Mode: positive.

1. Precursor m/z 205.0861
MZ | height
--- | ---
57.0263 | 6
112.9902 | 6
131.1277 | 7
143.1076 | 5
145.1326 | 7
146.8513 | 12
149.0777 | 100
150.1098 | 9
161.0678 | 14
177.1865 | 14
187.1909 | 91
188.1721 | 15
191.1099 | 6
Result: The ion is C12H13O3+. This scan alone may not settle the call. Some main peaks are unassigned, so the spectrum may be mixed. RT = 2385 s

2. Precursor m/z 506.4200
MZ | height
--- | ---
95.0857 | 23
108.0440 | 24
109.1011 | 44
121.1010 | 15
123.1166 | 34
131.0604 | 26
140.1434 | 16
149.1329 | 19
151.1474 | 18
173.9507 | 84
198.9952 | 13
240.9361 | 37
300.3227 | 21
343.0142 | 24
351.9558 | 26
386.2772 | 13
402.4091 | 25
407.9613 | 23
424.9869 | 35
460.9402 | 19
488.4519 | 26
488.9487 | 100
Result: Fragments with one fitting formula: 149.1329 C11H17+, 140.1434 C9H18N+, 123.1166 C9H15+, 121.1010 C9H13+, 109.1011 C8H13+, 95.0857 C7H11+. RT = 2385 s

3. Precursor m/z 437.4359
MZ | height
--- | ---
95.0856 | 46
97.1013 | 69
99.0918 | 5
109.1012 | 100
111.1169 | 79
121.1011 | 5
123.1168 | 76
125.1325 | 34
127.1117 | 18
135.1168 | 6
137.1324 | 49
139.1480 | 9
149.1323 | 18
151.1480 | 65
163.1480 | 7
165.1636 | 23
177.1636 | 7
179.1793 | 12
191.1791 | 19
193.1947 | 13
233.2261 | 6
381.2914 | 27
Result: Likely formula C29H56O2 ([M+H]+, ion C29H57O2+). RT = 2391 s.
Peaks:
233.2261: C17H29+
193.1947: C14H25+
191.1791: C14H23+
179.1793: C13H23+
177.1636: C13H21+
165.1636: C12H21+
163.1480: C12H19+
151.1480: C11H19+
149.1323: C11H17+
139.1480: C10H19+
137.1324: C10H17+
135.1168: C10H15+
127.1117: C8H15O+
125.1325: C9H17+
123.1168: C9H15+
121.1011: C9H13+
111.1169: C8H15+
109.1012: C8H13+
97.1013: C7H13+
95.0856: C7H11+

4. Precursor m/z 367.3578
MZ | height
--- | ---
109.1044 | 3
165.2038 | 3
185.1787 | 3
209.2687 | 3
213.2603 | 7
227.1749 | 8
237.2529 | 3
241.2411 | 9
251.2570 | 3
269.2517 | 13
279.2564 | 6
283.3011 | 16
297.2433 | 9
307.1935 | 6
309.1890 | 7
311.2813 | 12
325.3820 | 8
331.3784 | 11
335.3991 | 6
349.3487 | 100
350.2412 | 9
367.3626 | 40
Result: Probably FA 24:1, C24H46O2, as [M+H]+. RT = 2405 s.
Peaks:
349.3487: C24H45O+ (loss of H2O)
283.3011: C19H39O+ (loss of C5H8O)

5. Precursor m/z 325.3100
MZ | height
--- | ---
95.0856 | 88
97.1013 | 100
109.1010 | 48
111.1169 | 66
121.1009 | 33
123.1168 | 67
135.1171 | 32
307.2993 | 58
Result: Likely formula C21H40O2 ([M+H]+, ion C21H41O2+). RT = 2399 s.
Peaks:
307.2993: C21H39O+ (loss of H2O)
135.1171: C10H15+
123.1168: C9H15+
121.1009: C9H13+
111.1169: C8H15+
109.1010: C8H13+
97.1013: C7H13+
95.0856: C7H11+

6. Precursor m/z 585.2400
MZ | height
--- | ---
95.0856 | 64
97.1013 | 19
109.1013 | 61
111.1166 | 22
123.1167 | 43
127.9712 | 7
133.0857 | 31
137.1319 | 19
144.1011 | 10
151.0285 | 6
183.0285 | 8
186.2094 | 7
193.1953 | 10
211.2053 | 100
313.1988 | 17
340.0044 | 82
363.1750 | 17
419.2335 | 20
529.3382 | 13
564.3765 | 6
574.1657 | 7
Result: Fragments with one fitting formula: 123.1167 C9H15+, 111.1166 C8H15+, 109.1013 C8H13+, 97.1013 C7H13+, 95.0856 C7H11+. RT = 2406 s

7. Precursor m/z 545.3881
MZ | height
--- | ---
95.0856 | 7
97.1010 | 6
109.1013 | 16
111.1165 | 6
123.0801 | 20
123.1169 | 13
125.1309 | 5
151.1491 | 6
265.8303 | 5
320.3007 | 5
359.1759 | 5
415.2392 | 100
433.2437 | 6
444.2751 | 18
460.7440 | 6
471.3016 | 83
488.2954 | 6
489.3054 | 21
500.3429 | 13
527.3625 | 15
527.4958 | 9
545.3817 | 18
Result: Fragments with one fitting formula: 151.1491 C11H19+, 123.1169 C9H15+, 111.1165 C8H15+, 109.1013 C8H13+, 97.1010 C7H13+, 95.0856 C7H11+. RT = 2402 s

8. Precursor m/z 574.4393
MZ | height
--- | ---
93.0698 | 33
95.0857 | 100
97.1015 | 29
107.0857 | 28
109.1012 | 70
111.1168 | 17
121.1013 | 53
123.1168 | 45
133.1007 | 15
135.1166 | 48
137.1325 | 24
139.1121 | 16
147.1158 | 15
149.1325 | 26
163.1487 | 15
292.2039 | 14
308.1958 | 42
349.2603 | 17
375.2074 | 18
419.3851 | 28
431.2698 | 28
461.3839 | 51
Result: Fragments with one fitting formula: 163.1487 C12H19+, 149.1325 C11H17+, 137.1325 C10H17+, 135.1166 C10H15+, 133.1007 C10H13+, 123.1168 C9H15+, 121.1013 C9H13+, 111.1168 C8H15+, 109.1012 C8H13+, 107.0857 C8H11+, 97.1015 C7H13+, 95.0857 C7H11+, 93.0698 C7H9+. RT = 2407 s

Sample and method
Organism or sample type: Homo sapiens
Mass spectrometer: LTQ Orbitrap Velos
Preparation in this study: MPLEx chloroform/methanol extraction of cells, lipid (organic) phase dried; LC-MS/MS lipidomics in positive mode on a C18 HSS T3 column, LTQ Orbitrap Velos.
Material: primary lung fibroblasts
Treatment: mock infection (control)
Method: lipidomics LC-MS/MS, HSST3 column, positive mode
Time: 48 h
Dataset: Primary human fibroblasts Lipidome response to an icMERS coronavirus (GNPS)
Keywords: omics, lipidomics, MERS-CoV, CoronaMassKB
